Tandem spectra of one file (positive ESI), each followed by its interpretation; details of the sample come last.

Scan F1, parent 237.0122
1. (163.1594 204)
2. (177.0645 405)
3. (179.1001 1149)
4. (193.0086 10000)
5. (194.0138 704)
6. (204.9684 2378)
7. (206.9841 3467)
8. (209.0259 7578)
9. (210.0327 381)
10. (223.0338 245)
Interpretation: Likely inorganic or metal-containing ion. A better scan would help confirm this. Confidence 0.78. Observed at 12.5 min.

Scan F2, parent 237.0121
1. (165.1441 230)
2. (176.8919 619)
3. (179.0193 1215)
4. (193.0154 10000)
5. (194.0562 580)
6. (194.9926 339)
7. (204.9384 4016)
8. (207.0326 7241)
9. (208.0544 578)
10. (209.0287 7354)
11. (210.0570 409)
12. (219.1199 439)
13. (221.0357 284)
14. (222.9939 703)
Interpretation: Likely inorganic or metal-containing ion. A better scan would help confirm this. Confidence 0.75. Observed at 12.1 min.

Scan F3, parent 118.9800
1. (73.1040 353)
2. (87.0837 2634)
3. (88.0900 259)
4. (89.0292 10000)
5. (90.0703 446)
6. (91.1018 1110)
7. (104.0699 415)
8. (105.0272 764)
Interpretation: Likely inorganic or metal-containing ion. A better scan would help confirm this. Confidence 0.78. Observed at 12.6 min.

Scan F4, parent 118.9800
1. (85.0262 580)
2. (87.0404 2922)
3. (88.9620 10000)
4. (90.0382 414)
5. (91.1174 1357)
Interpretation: Likely inorganic or metal-containing ion. A better scan would help confirm this. Confidence 0.78. Observed at 12.5 min.

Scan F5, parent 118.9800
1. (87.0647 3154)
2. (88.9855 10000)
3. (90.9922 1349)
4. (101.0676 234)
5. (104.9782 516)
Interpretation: Likely inorganic or metal-containing ion. A better scan would help confirm this. Confidence 0.78. Observed at 12.5 min.

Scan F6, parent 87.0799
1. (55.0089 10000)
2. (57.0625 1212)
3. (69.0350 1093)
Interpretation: Ion formula probably C5H11O+. Some main peaks are unassigned, so the spectrum may be mixed. Observed at 12.2 min.

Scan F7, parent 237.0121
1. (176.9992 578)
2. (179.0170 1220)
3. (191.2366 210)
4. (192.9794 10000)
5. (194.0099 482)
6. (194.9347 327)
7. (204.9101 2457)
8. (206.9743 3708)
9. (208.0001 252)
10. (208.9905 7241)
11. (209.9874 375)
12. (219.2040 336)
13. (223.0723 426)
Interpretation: Likely inorganic or metal-containing ion. Confidence 0.80. Observed at 12.6 min.

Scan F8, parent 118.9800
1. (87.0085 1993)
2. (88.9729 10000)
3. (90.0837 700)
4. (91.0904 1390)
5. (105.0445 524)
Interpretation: Likely inorganic or metal-containing ion. A better scan would help confirm this. Confidence 0.78. Observed at 12.6 min.

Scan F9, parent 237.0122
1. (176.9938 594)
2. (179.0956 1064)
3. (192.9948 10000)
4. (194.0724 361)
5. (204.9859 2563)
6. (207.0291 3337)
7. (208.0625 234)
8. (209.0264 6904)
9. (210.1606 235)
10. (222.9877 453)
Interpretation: Likely inorganic or metal-containing ion. A better scan would help confirm this. Confidence 0.78. Observed at 12.5 min.

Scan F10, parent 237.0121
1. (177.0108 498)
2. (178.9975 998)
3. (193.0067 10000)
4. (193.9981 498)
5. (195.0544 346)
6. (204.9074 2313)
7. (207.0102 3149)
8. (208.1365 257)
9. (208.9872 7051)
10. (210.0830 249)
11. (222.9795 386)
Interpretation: Likely inorganic or metal-containing ion. A better scan would help confirm this. Confidence 0.74. Observed at 12.6 min.

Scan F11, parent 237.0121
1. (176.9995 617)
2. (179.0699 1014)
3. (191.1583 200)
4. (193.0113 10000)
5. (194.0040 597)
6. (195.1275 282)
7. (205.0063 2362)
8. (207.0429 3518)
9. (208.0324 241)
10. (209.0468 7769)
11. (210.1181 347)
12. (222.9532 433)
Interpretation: Likely inorganic or metal-containing ion. A better scan would help confirm this. Confidence 0.78. Observed at 12.6 min.

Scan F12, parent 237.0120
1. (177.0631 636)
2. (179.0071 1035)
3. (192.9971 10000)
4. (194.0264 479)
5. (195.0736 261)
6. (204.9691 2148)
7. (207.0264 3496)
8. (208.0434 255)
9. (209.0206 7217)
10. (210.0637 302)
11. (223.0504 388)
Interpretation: Likely inorganic or metal-containing ion. A better scan would help confirm this. Confidence 0.78. Observed at 12.7 min.

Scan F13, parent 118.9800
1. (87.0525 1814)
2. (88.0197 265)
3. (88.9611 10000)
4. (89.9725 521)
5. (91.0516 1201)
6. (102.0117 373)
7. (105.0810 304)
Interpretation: Likely inorganic or metal-containing ion. A better scan would help confirm this. Confidence 0.78. Observed at 12.7 min.

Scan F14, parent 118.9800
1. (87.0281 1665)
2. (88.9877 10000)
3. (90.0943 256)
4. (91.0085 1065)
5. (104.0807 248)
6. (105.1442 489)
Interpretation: Likely inorganic or metal-containing ion. A better scan would help confirm this. Confidence 0.78. Observed at 12.6 min.

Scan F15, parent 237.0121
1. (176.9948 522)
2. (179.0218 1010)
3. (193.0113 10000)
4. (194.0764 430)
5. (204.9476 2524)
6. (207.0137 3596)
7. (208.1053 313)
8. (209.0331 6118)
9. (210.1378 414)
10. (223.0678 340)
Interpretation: Likely inorganic or metal-containing ion. A better scan would help confirm this. Confidence 0.77. Observed at 12.6 min.

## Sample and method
Source: Homo sapiens
Instrument: LTQ Orbitrap Velos (Thermo Scientific)
Sample: material: maternal plasma
Data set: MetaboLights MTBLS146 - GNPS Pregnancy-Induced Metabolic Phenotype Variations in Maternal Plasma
Keywords: Homo sapiens
Accession: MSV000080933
